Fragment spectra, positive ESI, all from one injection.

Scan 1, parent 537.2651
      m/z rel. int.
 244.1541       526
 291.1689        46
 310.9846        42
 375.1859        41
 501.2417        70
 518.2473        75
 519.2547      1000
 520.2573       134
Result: Mass differences fit H2O to 519.2547. Ranked ion formulas (unconfirmed): C23H41N2O12+ (72% of fragment height). Top candidate: [M+H]+ of C23H40N2O12. If C23H41N2O12+: fragment formulas: 519.2547 C23H39N2O11+, 501.2417 C23H37N2O10+, 375.1859 C14H31O11+, 291.1689 C16H23N2O3+, 244.1541 C12H22NO4+. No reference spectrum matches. Eluted at 1.8 min.

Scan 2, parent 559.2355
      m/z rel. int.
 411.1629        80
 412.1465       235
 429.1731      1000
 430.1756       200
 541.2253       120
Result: Best ion formula, uncertain: C23H39N6O6S2+. (p = 0.65). Eluted at 2.8 min.
Assigned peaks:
  412.1465 = C17H26N5O3S2+
  429.1731 = C17H29N6O3S2+
  541.2253 = C23H37N6O5S2+ (H2O lost)
Possible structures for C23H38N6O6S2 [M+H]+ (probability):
  CC(=C(CCO)SSCCNC(=O)CCNC(=O)C(O)C(C)(C)CO)N(C=O)Cc1cnc(C)nc1N (in silico): 0.14
  something else: 0.86

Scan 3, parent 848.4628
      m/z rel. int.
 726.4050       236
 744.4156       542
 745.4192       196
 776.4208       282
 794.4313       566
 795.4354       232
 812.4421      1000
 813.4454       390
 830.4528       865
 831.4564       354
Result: Mass differences fit H2O to 830.4528, 2 H2O to 812.4421, 3 H2O to 794.4313. No formula scored well. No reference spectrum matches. Eluted at 2.9 min.

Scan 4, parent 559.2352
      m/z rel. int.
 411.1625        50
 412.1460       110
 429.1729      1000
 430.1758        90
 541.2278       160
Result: Best ion formula, uncertain: C23H39N6O6S2+. (p = 0.65). Eluted at 2.1 min.
Assigned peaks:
  412.1460 = C17H26N5O3S2+
  429.1729 = C17H29N6O3S2+
  541.2278 = C23H37N6O5S2+ (H2O lost)
Possible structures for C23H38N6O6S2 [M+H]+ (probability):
  CC(=C(CCO)SSCCNC(=O)CCNC(=O)C(O)C(C)(C)CO)N(C=O)Cc1cnc(C)nc1N (in silico): 0.14
  something else: 0.86

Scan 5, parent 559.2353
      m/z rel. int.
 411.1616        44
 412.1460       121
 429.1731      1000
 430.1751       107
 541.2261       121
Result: Best ion formula, uncertain: C23H39N6O6S2+. Likely class: Organooxygen compounds. (p = 0.65). Eluted at 1.9 min.
Assigned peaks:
  412.1460 = C17H26N5O3S2+
  429.1731 = C17H29N6O3S2+
  541.2261 = C23H37N6O5S2+ (H2O lost)
Possible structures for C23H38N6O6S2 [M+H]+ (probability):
  CC(=C(CCO)SSCCNC(=O)CCNC(=O)C(O)C(C)(C)CO)N(C=O)Cc1cnc(C)nc1N (in silico): 0.14
  something else: 0.86

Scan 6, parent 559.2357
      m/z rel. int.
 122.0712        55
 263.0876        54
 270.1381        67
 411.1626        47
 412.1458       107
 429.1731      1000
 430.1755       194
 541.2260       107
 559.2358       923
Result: Best ion formula, uncertain: C23H39N6O6S2+. Likely class: Organooxygen compounds. (p = 0.65). Eluted at 2.5 min.
Assigned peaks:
  122.0712 = C6H8N3+
  270.1381 = C11H20N5OS+
  412.1458 = C17H26N5O3S2+
  429.1731 = C17H29N6O3S2+
  541.2260 = C23H37N6O5S2+ (H2O lost)
  559.2358 = C23H39N6O6S2+ precursor
Possible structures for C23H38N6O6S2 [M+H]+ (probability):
  CC(=C(CCO)SSCCNC(=O)CCNC(=O)C(O)C(C)(C)CO)N(C=O)Cc1cnc(C)nc1N (in silico): 0.14
  something else: 0.86

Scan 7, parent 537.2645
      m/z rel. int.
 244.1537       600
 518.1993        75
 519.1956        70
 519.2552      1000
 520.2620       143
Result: Ranked ion formulas (unconfirmed): C23H41N2O12+ (75% of fragment height). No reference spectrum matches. Eluted at 2.0 min.

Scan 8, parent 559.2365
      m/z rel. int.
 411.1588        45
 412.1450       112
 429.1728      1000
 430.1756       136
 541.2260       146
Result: Best ion formula, uncertain: C23H39N6O6S2+. Likely class: Organooxygen compounds. (p = 0.65). Eluted at 1.7 min.
Assigned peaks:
  429.1728 = C17H29N6O3S2+
  541.2260 = C23H37N6O5S2+ (H2O lost)
Possible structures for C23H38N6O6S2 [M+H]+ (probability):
  CC(=C(CCO)SSCCNC(=O)CCNC(=O)C(O)C(C)(C)CO)N(C=O)Cc1cnc(C)nc1N (in silico): 0.14
  something else: 0.86

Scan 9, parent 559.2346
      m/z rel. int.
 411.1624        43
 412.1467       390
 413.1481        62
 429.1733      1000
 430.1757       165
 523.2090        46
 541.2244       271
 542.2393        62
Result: Best ion formula, uncertain: C23H39N6O6S2+. Likely class: Organooxygen compounds. (p = 0.65). Eluted at 3.0 min.
Assigned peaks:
  412.1467 = C17H26N5O3S2+
  429.1733 = C17H29N6O3S2+
  541.2244 = C23H37N6O5S2+ (H2O lost)
Possible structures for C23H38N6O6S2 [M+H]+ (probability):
  CC(=C(CCO)SSCCNC(=O)CCNC(=O)C(O)C(C)(C)CO)N(C=O)Cc1cnc(C)nc1N (in silico): 0.14
  something else: 0.86

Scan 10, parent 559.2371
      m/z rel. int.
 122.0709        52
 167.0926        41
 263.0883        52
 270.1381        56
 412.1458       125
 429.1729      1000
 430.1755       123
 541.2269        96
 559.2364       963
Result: Best ion formula, uncertain: C23H39N6O6S2+. (p = 0.65). Eluted at 2.0 min.
Assigned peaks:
  122.0709 = C6H8N3+
  167.0926 = C7H11N4O+
  270.1381 = C11H20N5OS+
  412.1458 = C17H26N5O3S2+
  429.1729 = C17H29N6O3S2+
  541.2269 = C23H37N6O5S2+ (H2O lost)
  559.2364 = C23H39N6O6S2+ precursor
Possible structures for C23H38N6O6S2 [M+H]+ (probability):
  CC(=C(CCO)SSCCNC(=O)CCNC(=O)C(O)C(C)(C)CO)N(C=O)Cc1cnc(C)nc1N (in silico): 0.14
  something else: 0.86

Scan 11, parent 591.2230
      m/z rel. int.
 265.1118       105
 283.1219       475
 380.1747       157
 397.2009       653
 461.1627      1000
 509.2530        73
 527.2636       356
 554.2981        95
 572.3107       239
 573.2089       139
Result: Ranked ion formulas (unconfirmed): C29H34F3N4O4S+ (73% of fragment height). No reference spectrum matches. Eluted at 2.5 min.

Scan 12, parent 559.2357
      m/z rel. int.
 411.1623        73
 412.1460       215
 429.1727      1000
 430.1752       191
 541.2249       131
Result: Best ion formula, uncertain: C23H39N6O6S2+. (p = 0.65). Eluted at 2.5 min.
Assigned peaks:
  412.1460 = C17H26N5O3S2+
  429.1727 = C17H29N6O3S2+
  541.2249 = C23H37N6O5S2+ (H2O lost)
Possible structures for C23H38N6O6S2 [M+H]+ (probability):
  CC(=C(CCO)SSCCNC(=O)CCNC(=O)C(O)C(C)(C)CO)N(C=O)Cc1cnc(C)nc1N (in silico): 0.14
  something else: 0.86

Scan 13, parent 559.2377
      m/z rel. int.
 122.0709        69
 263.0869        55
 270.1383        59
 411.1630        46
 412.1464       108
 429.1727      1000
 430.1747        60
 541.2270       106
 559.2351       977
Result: Best ion formula, uncertain: C23H39N6O6S2+. (p = 0.65). Eluted at 2.4 min.
Assigned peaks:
  122.0709 = C6H8N3+
  270.1383 = C11H20N5OS+
  412.1464 = C17H26N5O3S2+
  429.1727 = C17H29N6O3S2+
  541.2270 = C23H37N6O5S2+ (H2O lost)
  559.2351 = C23H39N6O6S2+ precursor
Possible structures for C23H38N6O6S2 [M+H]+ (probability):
  CC(=C(CCO)SSCCNC(=O)CCNC(=O)C(O)C(C)(C)CO)N(C=O)Cc1cnc(C)nc1N (in silico): 0.14
  something else: 0.86

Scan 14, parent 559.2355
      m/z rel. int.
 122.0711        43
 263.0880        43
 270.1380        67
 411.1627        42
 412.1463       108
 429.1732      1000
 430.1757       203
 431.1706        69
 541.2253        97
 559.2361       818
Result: Best ion formula, uncertain: C23H39N6O6S2+. (p = 0.65). Eluted at 2.8 min.
Assigned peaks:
  122.0711 = C6H8N3+
  270.1380 = C11H20N5OS+
  412.1463 = C17H26N5O3S2+
  429.1732 = C17H29N6O3S2+
  431.1706 = C16H27N6O6S+
  541.2253 = C23H37N6O5S2+ (H2O lost)
  559.2361 = C23H39N6O6S2+ precursor
Possible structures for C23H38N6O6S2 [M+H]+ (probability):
  CC(=C(CCO)SSCCNC(=O)CCNC(=O)C(O)C(C)(C)CO)N(C=O)Cc1cnc(C)nc1N (in silico): 0.14
  something else: 0.86

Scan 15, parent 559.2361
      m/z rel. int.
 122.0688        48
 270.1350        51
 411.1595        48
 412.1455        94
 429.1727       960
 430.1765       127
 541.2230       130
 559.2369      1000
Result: Best ion formula, uncertain: C23H39N6O6S2+. (p = 0.65). Eluted at 1.8 min.
Assigned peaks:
  412.1455 = C17H26N5O3S2+
  429.1727 = C17H29N6O3S2+
  541.2230 = C23H37N6O5S2+ (H2O lost)
  559.2369 = C23H39N6O6S2+ precursor
Possible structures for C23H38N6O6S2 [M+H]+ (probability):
  CC(=C(CCO)SSCCNC(=O)CCNC(=O)C(O)C(C)(C)CO)N(C=O)Cc1cnc(C)nc1N (in silico): 0.14
  something else: 0.86

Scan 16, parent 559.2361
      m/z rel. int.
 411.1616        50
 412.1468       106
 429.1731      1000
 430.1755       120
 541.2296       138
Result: Best ion formula, uncertain: C23H39N6O6S2+. (p = 0.65). Eluted at 1.8 min.
Assigned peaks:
  412.1468 = C17H26N5O3S2+
  429.1731 = C17H29N6O3S2+
Possible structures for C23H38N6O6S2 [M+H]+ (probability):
  CC(=C(CCO)SSCCNC(=O)CCNC(=O)C(O)C(C)(C)CO)N(C=O)Cc1cnc(C)nc1N (in silico): 0.14
  something else: 0.86

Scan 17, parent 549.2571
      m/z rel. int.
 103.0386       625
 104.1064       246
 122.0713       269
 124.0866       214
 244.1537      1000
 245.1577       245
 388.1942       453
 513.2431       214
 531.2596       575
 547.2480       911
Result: Fragments with one fitting formula: 124.0866 C6H10N3+, 104.1064 C5H14NO+, 103.0386 C4H7O3+. No formula scored well. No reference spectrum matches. Eluted at 2.4 min.

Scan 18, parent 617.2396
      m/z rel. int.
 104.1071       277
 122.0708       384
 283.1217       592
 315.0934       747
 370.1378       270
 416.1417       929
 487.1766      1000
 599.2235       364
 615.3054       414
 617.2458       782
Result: Fragments with one fitting formula: 122.0708 C6H8N3+, 104.1071 C5H14NO+. No formula scored well. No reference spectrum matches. Eluted at 2.7 min.

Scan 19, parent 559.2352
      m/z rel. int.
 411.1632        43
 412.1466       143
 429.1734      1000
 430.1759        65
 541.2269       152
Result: Best ion formula, uncertain: C23H39N6O6S2+. Likely class: Organooxygen compounds. (p = 0.65). Eluted at 2.3 min.
Assigned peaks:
  412.1466 = C17H26N5O3S2+
  541.2269 = C23H37N6O5S2+ (H2O lost)
Possible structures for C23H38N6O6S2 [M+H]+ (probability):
  CC(=C(CCO)SSCCNC(=O)CCNC(=O)C(O)C(C)(C)CO)N(C=O)Cc1cnc(C)nc1N (in silico): 0.14
  something else: 0.86

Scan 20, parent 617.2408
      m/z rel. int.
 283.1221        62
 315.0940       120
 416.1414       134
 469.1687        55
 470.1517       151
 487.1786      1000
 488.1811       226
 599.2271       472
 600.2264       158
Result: No formula scored well. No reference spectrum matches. Eluted at 2.9 min.

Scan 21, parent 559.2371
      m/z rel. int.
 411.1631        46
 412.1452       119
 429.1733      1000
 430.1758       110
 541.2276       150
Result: Best ion formula, uncertain: C23H39N6O6S2+. Likely class: Organooxygen compounds. (p = 0.65). Eluted at 2.0 min.
Assigned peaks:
  429.1733 = C17H29N6O3S2+
  541.2276 = C23H37N6O5S2+ (H2O lost)
Possible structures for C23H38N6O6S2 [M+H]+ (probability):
  CC(=C(CCO)SSCCNC(=O)CCNC(=O)C(O)C(C)(C)CO)N(C=O)Cc1cnc(C)nc1N (in silico): 0.14
  something else: 0.86

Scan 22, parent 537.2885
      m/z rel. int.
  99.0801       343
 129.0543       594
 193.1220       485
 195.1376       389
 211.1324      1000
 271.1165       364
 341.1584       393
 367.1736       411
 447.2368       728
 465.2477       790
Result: Fragments with one fitting formula: 129.0543 C6H9O3+. No formula scored well. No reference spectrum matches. Eluted at 2.6 min.

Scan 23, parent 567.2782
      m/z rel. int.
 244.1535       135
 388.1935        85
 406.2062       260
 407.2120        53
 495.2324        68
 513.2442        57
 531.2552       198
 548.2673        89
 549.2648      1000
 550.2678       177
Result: Best ion formula, uncertain: C24H43N2O13+. (p = 0.53). Eluted at 1.6 min.
Assigned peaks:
  244.1535 = C12H22NO4+
  406.2062 = C18H32NO9+
  495.2324 = C24H35N2O9+ (H8O4 lost)
  513.2442 = C24H37N2O10+ (3 H2O lost)
  531.2552 = C24H39N2O11+ (2 H2O lost)
  549.2648 = C24H41N2O12+ (H2O lost)

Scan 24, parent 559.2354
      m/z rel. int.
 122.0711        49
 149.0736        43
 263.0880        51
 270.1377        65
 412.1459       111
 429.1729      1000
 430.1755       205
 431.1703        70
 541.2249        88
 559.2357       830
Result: Best ion formula, uncertain: C23H39N6O6S2+. (p = 0.65). Eluted at 2.6 min.
Assigned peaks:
  122.0711 = C6H8N3+
  149.0736 = C5H13N2OS+
  412.1459 = C17H26N5O3S2+
  429.1729 = C17H29N6O3S2+
  431.1703 = C16H27N6O6S+
  541.2249 = C23H37N6O5S2+ (H2O lost)
  559.2357 = C23H39N6O6S2+ precursor
Possible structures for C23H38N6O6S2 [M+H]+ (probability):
  CC(=C(CCO)SSCCNC(=O)CCNC(=O)C(O)C(C)(C)CO)N(C=O)Cc1cnc(C)nc1N (in silico): 0.14
  something else: 0.86

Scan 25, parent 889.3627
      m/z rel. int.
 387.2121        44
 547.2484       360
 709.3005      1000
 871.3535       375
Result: Mass differences fit H2O to 871.3535, C6H12O6 to 709.3005. No formula scored well. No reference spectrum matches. Eluted at 2.5 min.

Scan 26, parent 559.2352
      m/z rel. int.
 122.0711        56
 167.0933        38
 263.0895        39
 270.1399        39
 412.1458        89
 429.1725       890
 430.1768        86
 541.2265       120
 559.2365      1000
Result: Best ion formula, uncertain: C23H39N6O6S2+. (p = 0.65). Eluted at 2.1 min.
Assigned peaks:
  122.0711 = C6H8N3+
  167.0933 = C7H11N4O+
  412.1458 = C17H26N5O3S2+
  429.1725 = C17H29N6O3S2+
  541.2265 = C23H37N6O5S2+ (H2O lost)
  559.2365 = C23H39N6O6S2+ precursor
Possible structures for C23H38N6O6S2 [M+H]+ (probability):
  CC(=C(CCO)SSCCNC(=O)CCNC(=O)C(O)C(C)(C)CO)N(C=O)Cc1cnc(C)nc1N (in silico): 0.14
  something else: 0.86

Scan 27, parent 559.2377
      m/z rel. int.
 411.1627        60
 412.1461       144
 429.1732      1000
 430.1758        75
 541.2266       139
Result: Best ion formula, uncertain: C23H39N6O6S2+. (p = 0.65). Eluted at 2.4 min.
Assigned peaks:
  412.1461 = C17H26N5O3S2+
  429.1732 = C17H29N6O3S2+
  541.2266 = C23H37N6O5S2+ (H2O lost)
Possible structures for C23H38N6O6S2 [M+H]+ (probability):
  CC(=C(CCO)SSCCNC(=O)CCNC(=O)C(O)C(C)(C)CO)N(C=O)Cc1cnc(C)nc1N (in silico): 0.14
  something else: 0.86

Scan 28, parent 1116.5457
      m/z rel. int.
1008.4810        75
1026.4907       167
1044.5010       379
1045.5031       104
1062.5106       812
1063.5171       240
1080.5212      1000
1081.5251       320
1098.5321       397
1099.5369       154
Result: Mass differences fit H2O to 1098.5321, 2 H2O to 1080.5212, 3 H2O to 1062.5106. No formula scored well. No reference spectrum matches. Eluted at 2.9 min.

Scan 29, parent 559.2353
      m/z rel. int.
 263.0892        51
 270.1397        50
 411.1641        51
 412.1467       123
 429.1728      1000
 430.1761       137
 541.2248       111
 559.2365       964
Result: Best ion formula, uncertain: C23H39N6O6S2+. (p = 0.65). Eluted at 1.9 min.
Assigned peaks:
  270.1397 = C7H20N5O6+
  412.1467 = C17H26N5O3S2+
  429.1728 = C17H29N6O3S2+
  541.2248 = C23H37N6O5S2+ (H2O lost)
  559.2365 = C23H39N6O6S2+ precursor
Possible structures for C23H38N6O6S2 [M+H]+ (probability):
  CC(=C(CCO)SSCCNC(=O)CCNC(=O)C(O)C(C)(C)CO)N(C=O)Cc1cnc(C)nc1N (in silico): 0.14
  something else: 0.86

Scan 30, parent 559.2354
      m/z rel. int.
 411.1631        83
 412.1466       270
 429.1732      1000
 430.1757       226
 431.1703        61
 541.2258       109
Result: Best ion formula, uncertain: C23H39N6O6S2+. (p = 0.65). Eluted at 2.6 min.
Assigned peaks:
  412.1466 = C17H26N5O3S2+
  429.1732 = C17H29N6O3S2+
  431.1703 = C16H27N6O6S+
  541.2258 = C23H37N6O5S2+ (H2O lost)
Possible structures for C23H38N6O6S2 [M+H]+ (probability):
  CC(=C(CCO)SSCCNC(=O)CCNC(=O)C(O)C(C)(C)CO)N(C=O)Cc1cnc(C)nc1N (in silico): 0.14
  something else: 0.86

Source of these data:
Organism: Ostreopsis
Mass spectrometer: LTQ Orbitrap Elite
Method: HCD 25 fragmentation
Extract: PPL solid phase extraction at pH 8
Material: culture supernatant
Study: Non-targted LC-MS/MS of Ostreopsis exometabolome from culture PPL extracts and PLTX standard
